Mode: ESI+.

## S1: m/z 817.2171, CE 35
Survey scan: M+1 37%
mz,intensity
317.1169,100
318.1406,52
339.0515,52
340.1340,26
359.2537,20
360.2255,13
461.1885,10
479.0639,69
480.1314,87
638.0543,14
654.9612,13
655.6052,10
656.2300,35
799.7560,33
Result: Ion formula probably C38H41O20+. This scan alone may not settle the call. Confidence 0.79. RT = 2711 s.
Peak formulas, by exact mass: m/z 317.1169 C21H17O3+ | m/z 318.1406 C25H18+• | m/z 339.0515 C18H11O7+

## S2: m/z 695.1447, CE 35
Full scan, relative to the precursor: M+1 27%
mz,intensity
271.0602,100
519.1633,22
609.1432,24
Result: Mass differences fit C3H2O3 to 609.1432. Formula candidates: C24H32N4O18P+ (94% of fragment height). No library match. RT = 2712 s

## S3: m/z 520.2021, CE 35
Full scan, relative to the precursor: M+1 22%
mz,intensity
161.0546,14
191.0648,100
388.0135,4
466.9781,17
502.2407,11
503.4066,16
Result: Formula candidates: C18H40N3O8P2S+ (52% of fragment height). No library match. RT = 2717 s

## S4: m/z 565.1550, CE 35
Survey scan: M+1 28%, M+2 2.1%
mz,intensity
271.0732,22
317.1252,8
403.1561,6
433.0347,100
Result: Ion formula C26H29O14+; adduct and structure open. This scan alone may not settle the call. Some main peaks are unassigned, so the spectrum may be mixed. RT = 2728 s

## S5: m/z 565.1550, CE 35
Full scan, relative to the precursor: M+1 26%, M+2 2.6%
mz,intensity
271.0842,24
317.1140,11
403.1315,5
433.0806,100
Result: Ion formula probably C26H29O14+. This scan alone may not settle the call. RT = 2730 s

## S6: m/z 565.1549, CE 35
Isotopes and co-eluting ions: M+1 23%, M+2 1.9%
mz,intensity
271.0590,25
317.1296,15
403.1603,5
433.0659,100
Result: Ion formula probably C26H29O14+. This scan alone may not settle the call. Some main peaks are unassigned, so the spectrum may be mixed. RT = 2731 s

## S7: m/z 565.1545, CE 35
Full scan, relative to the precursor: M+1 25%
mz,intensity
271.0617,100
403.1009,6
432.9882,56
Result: Ion formula C26H29O14+; adduct and structure open. RT = 2739 s

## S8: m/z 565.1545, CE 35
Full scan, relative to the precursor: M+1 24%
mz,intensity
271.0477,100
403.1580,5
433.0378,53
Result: Ion formula C26H29O14+; adduct and structure open. This scan alone may not settle the call. Some main peaks are unassigned, so the spectrum may be mixed. RT = 2741 s

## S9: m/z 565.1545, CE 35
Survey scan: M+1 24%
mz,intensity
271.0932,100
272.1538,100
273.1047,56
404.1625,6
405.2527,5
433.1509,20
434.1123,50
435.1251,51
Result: Ion formula C26H29O14+; adduct and structure open. This scan alone may not settle the call. Some main peaks are unassigned, so the spectrum may be mixed. RT = 2741 s

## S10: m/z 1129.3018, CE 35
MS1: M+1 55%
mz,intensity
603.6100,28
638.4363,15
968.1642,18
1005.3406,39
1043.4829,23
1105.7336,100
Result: Ion formula probably C52H57O28+. This ion alone may not settle the call. Some main peaks are unassigned, so the spectrum may be mixed. RT = 2742 s

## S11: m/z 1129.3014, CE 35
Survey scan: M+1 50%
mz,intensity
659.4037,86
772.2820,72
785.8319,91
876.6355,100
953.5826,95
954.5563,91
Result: Ion formula probably C52H57O28+. This ion alone may not settle the call. Some main peaks are unassigned, so the spectrum may be mixed. RT = 2743 s

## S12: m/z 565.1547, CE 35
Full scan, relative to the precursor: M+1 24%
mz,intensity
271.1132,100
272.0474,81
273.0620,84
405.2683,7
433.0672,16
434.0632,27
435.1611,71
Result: Ion formula probably C26H29O14+. This scan alone may not settle the call. RT = 2743 s

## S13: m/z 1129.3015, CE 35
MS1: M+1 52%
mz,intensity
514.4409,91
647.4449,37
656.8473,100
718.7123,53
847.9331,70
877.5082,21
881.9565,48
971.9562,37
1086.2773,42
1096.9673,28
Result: Ion formula probably C52H57O28+. This ion alone may not settle the call. Some main peaks are unassigned, so the spectrum may be mixed. RT = 2745 s

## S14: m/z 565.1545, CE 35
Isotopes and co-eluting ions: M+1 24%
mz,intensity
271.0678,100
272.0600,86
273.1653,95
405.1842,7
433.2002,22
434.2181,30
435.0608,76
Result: Ion formula C26H29O14+; adduct and structure open. This scan alone may not settle the call. RT = 2745 s

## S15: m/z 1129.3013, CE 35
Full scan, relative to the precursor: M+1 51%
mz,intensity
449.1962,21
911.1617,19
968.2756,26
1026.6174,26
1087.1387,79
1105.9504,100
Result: Ion formula probably C52H57O28+. This ion alone may not settle the call. Some main peaks are unassigned, so the spectrum may be mixed. RT = 2747 s

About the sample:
Listed for the study as a whole: Petroselinum crispum, blank sample
Acquired on: LTQ-FT (Thermo Fisher Scientific)
Sample metadata: treatment: greenhouse grown, 15N labeled; cultivar: Paramount; tissue: shoot
Project: LC-MS analysis of parsley
